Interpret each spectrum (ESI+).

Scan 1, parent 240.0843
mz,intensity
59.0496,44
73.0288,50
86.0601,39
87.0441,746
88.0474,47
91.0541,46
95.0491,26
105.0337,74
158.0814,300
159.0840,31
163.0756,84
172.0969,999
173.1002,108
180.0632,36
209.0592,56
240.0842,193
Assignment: Likely formula C9H15NO5 ([M+Na]+, ion C9H15NNaO5+). This ion alone may not settle the call. Confidence 0.76. Eluted at 3.4 min.
Peak assignments: 59.0496: C3H7O+; 73.0288: C3H5O2+; 87.0441: C4H7O2+; 91.0541: C7H7+; 105.0337: C7H5O+; 158.0814: C7H12NO3+ (loss of C2H3NaO2); 172.0969: C8H14NO3+ (loss of CHNaO2); 240.0842: C9H15NNaO5+ precursor

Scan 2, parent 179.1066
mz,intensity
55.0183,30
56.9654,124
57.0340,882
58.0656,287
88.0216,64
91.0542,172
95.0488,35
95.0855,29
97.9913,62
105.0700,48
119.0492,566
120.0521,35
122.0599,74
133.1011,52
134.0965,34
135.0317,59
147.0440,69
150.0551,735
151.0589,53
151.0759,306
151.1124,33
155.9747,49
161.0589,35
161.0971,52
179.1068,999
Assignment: Likely formula C11H14O2 ([M+H]+, ion C11H15O2+). Confidence 0.87. Eluted at 3.4 min.
Chance of each structure for C11H14O2 [M+H]+: 0.18 1-(4-ethoxyphenyl)propan-1-one, CCOc1ccc(C(=O)CC)cc1; 0.82 something else
Peak assignments: 57.0340: C3H5O+; 91.0542: C7H7+ (loss of C4H8O2); 105.0700: C8H9+ (loss of C3H6O2); 119.0492: C8H7O+ (loss of C3H8O); 133.1011: C10H13+ (loss of CH2O2); 151.0759: C9H11O2+ (loss of C2H4); 161.0971: C11H13O+ (loss of H2O); 179.1068: C11H15O2+ precursor

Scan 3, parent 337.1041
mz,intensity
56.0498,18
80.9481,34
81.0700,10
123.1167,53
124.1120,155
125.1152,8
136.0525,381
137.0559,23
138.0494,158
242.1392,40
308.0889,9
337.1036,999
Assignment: Ion formula probably C18H18NaO5+. This scan alone may not settle the call. Eluted at 3.5 min.

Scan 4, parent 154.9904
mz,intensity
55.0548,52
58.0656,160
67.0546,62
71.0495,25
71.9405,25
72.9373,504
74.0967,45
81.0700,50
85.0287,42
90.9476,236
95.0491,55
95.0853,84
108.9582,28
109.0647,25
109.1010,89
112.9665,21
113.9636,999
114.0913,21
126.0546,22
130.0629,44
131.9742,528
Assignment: Reads as inorganic or metal-containing ion. Confidence 0.80. Eluted at 3.6 min.

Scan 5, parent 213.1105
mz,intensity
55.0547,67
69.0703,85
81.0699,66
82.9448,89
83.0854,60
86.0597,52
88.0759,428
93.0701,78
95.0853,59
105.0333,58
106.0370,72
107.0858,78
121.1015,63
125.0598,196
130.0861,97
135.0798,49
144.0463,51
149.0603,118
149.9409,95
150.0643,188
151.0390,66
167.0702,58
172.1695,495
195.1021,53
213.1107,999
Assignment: Ion formula probably C11H17O4+. The call may need more than this one scan. Eluted at 3.4 min.

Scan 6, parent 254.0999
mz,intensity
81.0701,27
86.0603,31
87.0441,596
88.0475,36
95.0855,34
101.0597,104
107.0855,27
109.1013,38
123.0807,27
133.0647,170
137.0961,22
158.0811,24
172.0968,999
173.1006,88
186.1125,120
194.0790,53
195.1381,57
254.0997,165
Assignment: [M+Na]+ of C10H17NO5; best candidate, uncertain: 2-[acetyl(2-acetyloxyethyl)amino]ethyl acetate, CC(=O)OCCN(CCOC(C)=O)C(C)=O. Confidence 0.63. Eluted at 3.4 min.
Chance of each structure for C10H17NO5 [M+Na]+: 0.63 2-[acetyl(2-acetyloxyethyl)amino]ethyl acetate, CC(=O)OCCN(CCOC(C)=O)C(C)=O; 0.37 something else
Peak assignments: 87.0441: C4H7O2+; 101.0597: C5H9O2+; 133.0647: C9H9O+; 172.0968: C8H14NO3+ (loss of C2H3NaO2); 186.1125: C9H16NO3+ (loss of CHNaO2); 194.0790: C8H13NNaO3+ (loss of C2H4O2); 254.0997: C10H17NNaO5+ precursor

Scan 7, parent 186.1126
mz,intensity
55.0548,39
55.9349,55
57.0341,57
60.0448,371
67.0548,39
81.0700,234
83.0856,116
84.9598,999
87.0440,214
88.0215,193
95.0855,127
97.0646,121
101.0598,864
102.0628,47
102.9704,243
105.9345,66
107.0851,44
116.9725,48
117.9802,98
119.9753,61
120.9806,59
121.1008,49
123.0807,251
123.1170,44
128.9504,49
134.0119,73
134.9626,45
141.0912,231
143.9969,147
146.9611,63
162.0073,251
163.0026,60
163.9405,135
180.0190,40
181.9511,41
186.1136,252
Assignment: Likely formula C9H15NO3 ([M+H]+, ion C9H16NO3+). This scan alone may not settle the call. Confidence 0.71. Eluted at 3.4 min.
Peak assignments: 57.0341: C3H5O+; 60.0448: C2H6NO+; 81.0700: C6H9+; 83.0856: C6H11+; 87.0440: C4H7O2+ (loss of C5H9NO); 95.0855: C7H11+ (loss of C2H5NO3); 97.0646: C6H9O+ (loss of C3H7NO2); 101.0598: C5H9O2+ (loss of C4H7NO); 107.0851: C8H11+ (loss of CH5NO3); 123.0807: C8H11O+ (loss of CH5NO2); 141.0912: C8H13O2+ (loss of CH3NO); 186.1136: C9H16NO3+ precursor

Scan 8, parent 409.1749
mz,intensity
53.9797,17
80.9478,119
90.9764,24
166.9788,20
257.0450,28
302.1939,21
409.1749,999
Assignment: Ion formula probably C21H26N2NaO5+. This ion alone may not settle the call. Eluted at 3.6 min.

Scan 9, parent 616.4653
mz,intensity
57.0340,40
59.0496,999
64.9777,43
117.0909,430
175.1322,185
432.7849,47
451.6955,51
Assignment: [M+NH4]+ of C30H62O11, probably PPG (10), CC(O)COC(C)COC(C)COC(C)COC(C)COC(C)COC(C)COC(C)COC(C)COC(C)CO. Class: Organooxygen compounds. Confidence 0.81. Eluted at 3.5 min.
Chance of each structure for C30H62O11 [M+NH4]+: 0.81 PPG (10), CC(O)COC(C)COC(C)COC(C)COC(C)COC(C)COC(C)COC(C)COC(C)COC(C)CO; 0.06 CC(O)COC(C)COC(C)COC(C)COC(C)COCC(C)OCC(C)OCC(C)OCC(C)OCC(C)O; 0.13 something else
Peak assignments: 59.0496: C3H7O+; 117.0909: C6H13O2+; 175.1322: C9H19O3+

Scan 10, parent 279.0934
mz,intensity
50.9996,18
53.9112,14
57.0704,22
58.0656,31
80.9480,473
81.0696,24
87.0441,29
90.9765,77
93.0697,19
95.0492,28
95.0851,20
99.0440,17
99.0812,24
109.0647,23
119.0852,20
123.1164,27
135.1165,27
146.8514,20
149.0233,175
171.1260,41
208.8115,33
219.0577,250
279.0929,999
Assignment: Ion formula C18H16OP+; adduct and structure open. Eluted at 3.5 min.

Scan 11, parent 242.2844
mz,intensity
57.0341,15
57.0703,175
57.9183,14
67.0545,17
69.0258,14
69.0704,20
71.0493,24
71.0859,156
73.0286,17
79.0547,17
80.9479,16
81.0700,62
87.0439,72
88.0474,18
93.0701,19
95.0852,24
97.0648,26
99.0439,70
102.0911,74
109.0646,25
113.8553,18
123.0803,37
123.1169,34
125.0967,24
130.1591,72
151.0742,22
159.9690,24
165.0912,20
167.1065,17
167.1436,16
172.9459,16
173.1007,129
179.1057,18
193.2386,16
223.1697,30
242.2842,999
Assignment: Ion formula C16H36N+; adduct and structure open. Eluted at 3.5 min.

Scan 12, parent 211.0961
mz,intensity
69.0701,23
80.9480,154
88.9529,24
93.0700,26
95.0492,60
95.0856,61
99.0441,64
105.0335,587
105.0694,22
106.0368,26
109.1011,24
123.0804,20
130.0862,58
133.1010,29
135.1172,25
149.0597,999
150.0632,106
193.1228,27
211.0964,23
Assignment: Tentatively 2-(2-Hydroxyethoxy)ethyl benzoate, O=C(OCCOCCO)c1ccccc1 or a related isomer (C11H14O4, [M+H]+). Confidence 0.52. Eluted at 3.4 min.
Chance of each structure for C11H14O4 [M+H]+: 0.42 2-(2-Hydroxyethoxy)ethyl benzoate, O=C(OCCOCCO)c1ccccc1; 0.58 something else
Peak assignments: 95.0492: C6H7O+; 95.0856: C7H11+; 99.0441: C5H7O2+; 105.0335: C7H5O+; 149.0597: C9H9O2+ (loss of C2H6O2); 211.0964: C11H15O4+ precursor

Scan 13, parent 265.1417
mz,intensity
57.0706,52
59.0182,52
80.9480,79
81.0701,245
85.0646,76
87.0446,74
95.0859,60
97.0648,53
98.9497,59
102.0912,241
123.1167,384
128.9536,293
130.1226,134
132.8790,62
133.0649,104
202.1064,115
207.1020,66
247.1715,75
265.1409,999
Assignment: Ion formula probably C13H22NaO4+. This scan alone may not settle the call. Eluted at 3.4 min.

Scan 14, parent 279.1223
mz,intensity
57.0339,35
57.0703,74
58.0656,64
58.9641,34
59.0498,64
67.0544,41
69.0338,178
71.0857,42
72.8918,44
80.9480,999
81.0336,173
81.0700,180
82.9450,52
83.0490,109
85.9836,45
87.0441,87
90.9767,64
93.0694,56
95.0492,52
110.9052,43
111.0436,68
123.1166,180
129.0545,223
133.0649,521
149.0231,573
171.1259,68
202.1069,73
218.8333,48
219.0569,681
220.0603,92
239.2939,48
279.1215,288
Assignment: Ion formula probably C15H19O5+. Confidence 0.78. Eluted at 3.4 min.
Peak assignments: 57.0703: C4H9+; 59.0498: C3H7O+; 67.0544: C5H7+; 69.0338: C4H5O+; 71.0857: C5H11+; 81.0336: C5H5O+; 81.0700: C6H9+; 83.0490: C5H7O+; 87.0441: C4H7O2+; 93.0694: C7H9+; 95.0492: C6H7O+; 111.0436: C6H7O2+; 123.1166: C9H15+; 129.0545: C6H9O3+; 133.0649: C9H9O+; 149.0231: C8H5O3+; 279.1215: C15H19O5+ precursor

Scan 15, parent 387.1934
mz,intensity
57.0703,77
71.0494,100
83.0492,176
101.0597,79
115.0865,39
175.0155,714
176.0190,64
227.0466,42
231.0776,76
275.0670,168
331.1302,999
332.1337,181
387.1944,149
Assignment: Ion formula probably C21H27N2O5+. Confidence 0.75. Eluted at 3.6 min.
Peak assignments: 57.0703: C4H9+; 71.0494: C4H7O+; 83.0492: C5H7O+; 101.0597: C5H9O2+; 227.0466: C12H7N2O3+; 231.0776: C12H11N2O3+; 275.0670: C13H11N2O5+; 331.1302: C17H19N2O5+ (loss of C4H8); 387.1944: C21H27N2O5+ precursor

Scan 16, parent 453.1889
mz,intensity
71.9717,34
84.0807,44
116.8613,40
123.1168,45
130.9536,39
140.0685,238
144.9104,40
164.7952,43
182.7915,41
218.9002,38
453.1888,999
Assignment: Ranked ion formulas (unconfirmed): C22H30KN4O4+, score 0.59. If right, neutral C22H30N4O4, [M+K]+. Under C22H30KN4O4+: assigned ions: 123.1168 C9H15+, 84.0807 C5H10N+. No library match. Eluted at 3.5 min.

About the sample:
MS platform: Q Exactive
Method: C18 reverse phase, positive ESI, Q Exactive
Run type: blank
Tags: SEED, untargeted metabolomics, fecal
